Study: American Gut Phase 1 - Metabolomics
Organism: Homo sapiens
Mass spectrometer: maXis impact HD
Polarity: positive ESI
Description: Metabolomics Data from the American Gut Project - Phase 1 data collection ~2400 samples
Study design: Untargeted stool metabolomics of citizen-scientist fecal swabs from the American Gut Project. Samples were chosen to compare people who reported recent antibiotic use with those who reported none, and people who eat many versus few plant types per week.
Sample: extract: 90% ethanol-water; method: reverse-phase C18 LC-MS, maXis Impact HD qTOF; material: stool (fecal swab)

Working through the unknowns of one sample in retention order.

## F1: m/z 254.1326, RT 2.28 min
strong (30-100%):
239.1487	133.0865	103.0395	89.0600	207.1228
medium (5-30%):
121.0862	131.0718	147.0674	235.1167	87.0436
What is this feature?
Low-mass fragments fit 87.0436 C4H7O2+. No formula scored well. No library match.

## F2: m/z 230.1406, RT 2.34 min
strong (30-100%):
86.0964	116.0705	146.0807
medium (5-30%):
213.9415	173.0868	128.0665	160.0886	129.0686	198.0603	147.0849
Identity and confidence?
Low-mass fragments fit 86.0964 C5H12N+. Often a marker: 86.0964 (leucine or isoleucine immonium); isomers are possible. No formula scored well. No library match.

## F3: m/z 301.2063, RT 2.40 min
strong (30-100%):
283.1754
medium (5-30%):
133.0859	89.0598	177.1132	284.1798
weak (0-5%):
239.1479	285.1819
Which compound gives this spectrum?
Low-mass fragments fit 89.0598 C4H9O2+. Often a marker: 89.0598 (polyethylene glycol unit); isomers are possible. No formula scored well. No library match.

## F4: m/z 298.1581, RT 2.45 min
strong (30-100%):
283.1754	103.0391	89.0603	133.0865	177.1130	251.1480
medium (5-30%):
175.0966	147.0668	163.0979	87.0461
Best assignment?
Low-mass fragments fit 89.0603 C4H9O2+. Often a marker: 89.0603 (polyethylene glycol unit); isomers are possible. No formula scored well. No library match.

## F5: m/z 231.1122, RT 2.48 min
strong (30-100%):
158.0961 [C11H12N+ loss of C2H3NO2]	231.1110 [precursor]	214.0851 [C13H12NO2+ loss of NH3]
medium (5-30%):
188.0672	159.1012	168.0784	144.0837	215.0898	154.0678	157.0880
Best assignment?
[M+H]+ of C13H14N2O2, probably Tetrahydroharman-3-carboxylic acid, CC1NC(C(=O)O)Cc2c1[nH]c1ccccc21. A better scan would help confirm this. Estimated probability 0.77.
Ranked candidates for C13H14N2O2 [M+H]+: Tetrahydroharman-3-carboxylic acid, CC1NC(C(=O)O)Cc2c1[nH]c1ccccc21 (0.77) | none of these (0.23)

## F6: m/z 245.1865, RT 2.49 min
strong (30-100%):
86.0972 [C5H12N+]	245.1870 [precursor]
medium (5-30%):
132.1027	199.1804 [C11H23N2O+ loss of CH2O2]	214.0867
weak (0-5%):
198.9936	81.0719	227.1149	139.1117	215.0886
Identity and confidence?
Ion C12H25N2O3+, likely [M+H]+ of C12H24N2O3; structure open. Likely class: Carboxylic acids and derivatives. A better scan would help confirm this. Estimated probability 0.87.
Ranked candidates for C12H24N2O3 [M+H]+: Leucylleucine, CC(C)CC(N)C(=O)NC(CC(C)C)C(=O)O (0.23) | H-Leu-Ile-OH, CCC(C)C(NC(=O)C(N)CC(C)C)C(=O)O (0.07) | 2-(2-aminohexanoylamino)-4-methylpentanoic acid, CCCCC(N)C(=O)NC(CC(C)C)C(=O)O (0.04) | H-Ile-Leu-OH, CCC(C)C(N)C(=O)NC(CC(C)C)C(=O)O (0.03) | none of these (0.63)

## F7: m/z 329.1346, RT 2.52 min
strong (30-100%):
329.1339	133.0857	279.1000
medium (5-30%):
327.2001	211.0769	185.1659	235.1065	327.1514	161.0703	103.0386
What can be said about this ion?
Best ion formula, uncertain: C14H21N2O7+. A better scan would help confirm this.

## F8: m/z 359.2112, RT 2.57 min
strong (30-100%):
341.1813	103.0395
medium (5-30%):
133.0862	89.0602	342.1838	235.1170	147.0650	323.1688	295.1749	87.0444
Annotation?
Probably not a sample metabolite as such: magnesium adduct ion, MgC17H35O4S+. Estimated probability 0.81.

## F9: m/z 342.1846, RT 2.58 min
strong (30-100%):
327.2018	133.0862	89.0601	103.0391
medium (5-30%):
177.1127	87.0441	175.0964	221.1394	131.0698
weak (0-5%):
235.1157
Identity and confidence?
Probably not a sample metabolite as such: magnesium adduct ion, MgC18H28N3S+. Estimated probability 0.64.

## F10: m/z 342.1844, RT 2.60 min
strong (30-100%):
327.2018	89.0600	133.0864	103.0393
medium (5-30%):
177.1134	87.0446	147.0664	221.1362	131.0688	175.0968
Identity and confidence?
Probably not a sample metabolite as such: magnesium adduct ion, MgC18H28N3S+. Estimated probability 0.64.

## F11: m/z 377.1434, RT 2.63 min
strong (30-100%):
377.1427 [precursor]
medium (5-30%):
319.1384 [C15H19N4O4+ loss of C2H2O2]
weak (0-5%):
149.0093	261.1310	194.9940	227.1993	320.1361 [C16H20N2O5+•]	157.9809	357.7271	131.0008
What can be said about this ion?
Tentatively Riboflavin, Cc1cc2nc3c(=O)[nH]c(=O)nc-3n(CC(O)C(O)C(O)CO)c2cc1C (C17H20N4O6, [M+H]+). Likely class: Pteridines and derivatives. A better scan would help confirm this. Estimated probability 0.53.
Ranked candidates for C17H20N4O6 [M+H]+: Riboflavin, Cc1cc2nc3c(=O)[nH]c(=O)nc-3n(CC(O)C(O)C(O)CO)c2cc1C (0.53) | Cc1ccc2c(nc3c(=O)[nH]c(=O)nc-3n2CC(O)C(O)C(O)CO)c1C (0.07) | Cc1cc2nc3[nH]c(=O)n(CC(O)C(O)C(O)CO)c(=O)c3nc2cc1C (0.04) | Cc1cc2nc3c(=O)n(O)c(=O)nc-3n(CC(O)C(O)CCO)c2cc1C (in silico) (0.03) | none of these (0.33)

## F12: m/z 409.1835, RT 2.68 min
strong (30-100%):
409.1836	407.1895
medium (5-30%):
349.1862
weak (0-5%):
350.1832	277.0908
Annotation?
Ion formula C16H34KO9+; adduct and structure open. Another ion of the same compound would help confirm this.

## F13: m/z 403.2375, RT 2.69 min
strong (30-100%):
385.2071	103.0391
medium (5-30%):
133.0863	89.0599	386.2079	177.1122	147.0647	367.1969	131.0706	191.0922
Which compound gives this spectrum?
Probably not a sample metabolite as such: magnesium adduct ion, MgC14H36N4O6Na+. Estimated probability 0.73.

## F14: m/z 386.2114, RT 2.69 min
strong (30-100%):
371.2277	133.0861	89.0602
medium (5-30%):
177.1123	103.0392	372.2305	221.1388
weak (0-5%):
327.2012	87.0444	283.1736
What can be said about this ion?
Probably not a sample metabolite as such: magnesium adduct ion, MgC13H34N2O9+. Estimated probability 0.74.

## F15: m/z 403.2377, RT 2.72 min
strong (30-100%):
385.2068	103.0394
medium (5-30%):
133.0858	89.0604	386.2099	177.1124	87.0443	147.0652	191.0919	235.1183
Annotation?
Probably not a sample metabolite as such: magnesium adduct ion, MgC14H36N4O6Na+. Estimated probability 0.73.

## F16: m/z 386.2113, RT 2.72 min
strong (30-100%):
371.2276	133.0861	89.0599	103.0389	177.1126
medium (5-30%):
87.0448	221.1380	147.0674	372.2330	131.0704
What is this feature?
Probably not a sample metabolite as such: magnesium adduct ion, MgC13H34N2O9+. Estimated probability 0.74.

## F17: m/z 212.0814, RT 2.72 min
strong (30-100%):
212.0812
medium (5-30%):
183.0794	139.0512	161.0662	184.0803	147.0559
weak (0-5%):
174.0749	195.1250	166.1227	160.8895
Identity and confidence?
Best ion formula, uncertain: C12H10N3O+. A better scan would help confirm this.

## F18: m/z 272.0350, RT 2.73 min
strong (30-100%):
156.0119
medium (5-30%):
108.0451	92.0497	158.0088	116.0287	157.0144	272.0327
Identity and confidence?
Tentatively sulfamethizole, Cc1nnc(NS(=O)(=O)c2ccc(N)cc2)s1 (C9H10N4O2S2, [M+H]+). What was isolated is the M+1 isotope of that ion. Estimated probability 0.70.

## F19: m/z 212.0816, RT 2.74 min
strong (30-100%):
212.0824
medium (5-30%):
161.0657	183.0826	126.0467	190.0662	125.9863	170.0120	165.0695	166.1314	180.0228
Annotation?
Best ion formula, uncertain: C12H10N3O+. A better scan would help confirm this.

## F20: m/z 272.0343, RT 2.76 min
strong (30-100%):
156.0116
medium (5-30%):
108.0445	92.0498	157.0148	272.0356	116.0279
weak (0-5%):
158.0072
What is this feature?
[M+H]+ of C9H10N4O2S2, probably sulfamethizole, Cc1nnc(NS(=O)(=O)c2ccc(N)cc2)s1. What was isolated is the M+1 isotope of that ion. Estimated probability 0.73.

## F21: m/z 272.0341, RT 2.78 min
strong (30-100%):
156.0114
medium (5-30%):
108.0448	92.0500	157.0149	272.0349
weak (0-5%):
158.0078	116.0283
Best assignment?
[M+H]+ of C9H10N4O2S2, probably sulfamethizole, Cc1nnc(NS(=O)(=O)c2ccc(N)cc2)s1. What was isolated is the M+1 isotope of that ion. Estimated probability 0.72.

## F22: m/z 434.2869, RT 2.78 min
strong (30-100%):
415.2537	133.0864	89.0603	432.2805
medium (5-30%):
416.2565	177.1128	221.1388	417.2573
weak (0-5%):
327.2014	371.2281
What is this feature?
Low-mass fragments fit 89.0603 C4H9O2+. Often a marker: 89.0603 (polyethylene glycol unit); isomers are possible. No formula scored well. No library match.

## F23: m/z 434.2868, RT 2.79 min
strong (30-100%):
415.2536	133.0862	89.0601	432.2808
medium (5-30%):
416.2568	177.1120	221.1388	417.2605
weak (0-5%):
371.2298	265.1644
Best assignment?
Low-mass fragments fit 89.0601 C4H9O2+. Often a marker: 89.0601 (polyethylene glycol unit); isomers are possible. No formula scored well. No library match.

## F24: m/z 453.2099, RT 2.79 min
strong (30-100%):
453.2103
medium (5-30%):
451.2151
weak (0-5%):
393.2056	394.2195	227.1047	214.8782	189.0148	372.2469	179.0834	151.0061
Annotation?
Best ion formula, uncertain: C24H31F2O6+. A better scan would help confirm this.

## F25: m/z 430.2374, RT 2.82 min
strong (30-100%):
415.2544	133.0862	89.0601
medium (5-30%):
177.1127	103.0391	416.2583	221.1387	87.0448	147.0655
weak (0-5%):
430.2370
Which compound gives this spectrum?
Low-mass fragments fit 103.0391 C4H7O3+, 89.0601 C4H9O2+, 87.0448 C4H7O2+. Often a marker: 89.0601 (polyethylene glycol unit); isomers are possible. No formula scored well. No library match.

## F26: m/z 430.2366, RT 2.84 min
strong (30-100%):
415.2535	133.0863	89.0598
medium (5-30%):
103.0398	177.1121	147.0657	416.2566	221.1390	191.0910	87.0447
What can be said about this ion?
Low-mass fragments fit 103.0398 C4H7O3+, 89.0598 C4H9O2+, 87.0447 C4H7O2+. Often a marker: 89.0598 (polyethylene glycol unit); isomers are possible. No formula scored well. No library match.

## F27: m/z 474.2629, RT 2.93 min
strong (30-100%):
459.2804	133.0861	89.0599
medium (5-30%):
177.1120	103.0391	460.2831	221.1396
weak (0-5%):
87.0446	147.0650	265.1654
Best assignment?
Low-mass fragments fit 103.0391 C4H7O3+, 89.0599 C4H9O2+. Often a marker: 89.0599 (polyethylene glycol unit); isomers are possible. No formula scored well. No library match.

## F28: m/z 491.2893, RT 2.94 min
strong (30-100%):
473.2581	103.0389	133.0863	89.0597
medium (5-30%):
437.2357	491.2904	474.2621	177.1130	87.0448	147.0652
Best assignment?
Best ion formula, uncertain: C28H44O5P+. The call may need more than this one scan.

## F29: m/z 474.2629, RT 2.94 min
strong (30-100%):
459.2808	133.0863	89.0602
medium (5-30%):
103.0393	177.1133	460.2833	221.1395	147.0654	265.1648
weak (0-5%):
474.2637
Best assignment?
Low-mass fragments fit 103.0393 C4H7O3+, 89.0602 C4H9O2+. Often a marker: 89.0602 (polyethylene glycol unit); isomers are possible. No formula scored well. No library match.

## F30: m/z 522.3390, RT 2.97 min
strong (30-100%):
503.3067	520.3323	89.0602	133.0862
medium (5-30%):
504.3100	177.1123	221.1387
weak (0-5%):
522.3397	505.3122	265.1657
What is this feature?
Low-mass fragments fit 89.0602 C4H9O2+. Often a marker: 89.0602 (polyethylene glycol unit); isomers are possible. No formula scored well. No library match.

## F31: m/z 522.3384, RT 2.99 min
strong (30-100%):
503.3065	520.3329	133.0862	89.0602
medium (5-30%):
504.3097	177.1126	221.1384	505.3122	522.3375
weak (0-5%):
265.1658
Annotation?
Low-mass fragments fit 89.0602 C4H9O2+. Often a marker: 89.0602 (polyethylene glycol unit); isomers are possible. No formula scored well. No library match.

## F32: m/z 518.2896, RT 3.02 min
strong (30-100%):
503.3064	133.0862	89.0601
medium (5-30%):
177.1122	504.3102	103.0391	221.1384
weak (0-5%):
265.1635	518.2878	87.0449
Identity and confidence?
Low-mass fragments fit 103.0391 C4H7O3+, 89.0601 C4H9O2+. Often a marker: 89.0601 (polyethylene glycol unit); isomers are possible. No formula scored well. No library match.

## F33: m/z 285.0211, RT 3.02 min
strong (30-100%):
156.0112 [C6H6NO2S+]	285.0209 [precursor]
medium (5-30%):
108.0445 [C6H6NO+]	92.0500 [C6H6N+]
weak (0-5%):
157.0137	140.0305	130.0179	132.0146	211.0658
What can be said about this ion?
[M+H]+ of C10H9ClN4O2S, probably Sulfachloropyridazine, Nc1ccc(S(=O)(=O)Nc2ccc(Cl)nn2)cc1. Likely class: Benzene and substituted derivatives. Estimated probability 0.89.
Ranked candidates for C10H9ClN4O2S [M+H]+: Sulfachloropyridazine, Nc1ccc(S(=O)(=O)Nc2ccc(Cl)nn2)cc1 (0.89) | Sulfaclozine, Nc1ccc(S(=O)(=O)Nc2cncc(Cl)n2)cc1 (0.04) | none of these (0.07)

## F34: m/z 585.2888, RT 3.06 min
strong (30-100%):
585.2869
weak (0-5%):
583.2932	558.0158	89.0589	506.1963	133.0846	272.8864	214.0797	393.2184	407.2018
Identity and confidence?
Best ion formula, uncertain: C24H50KO13+. Another ion of the same compound would help confirm this.
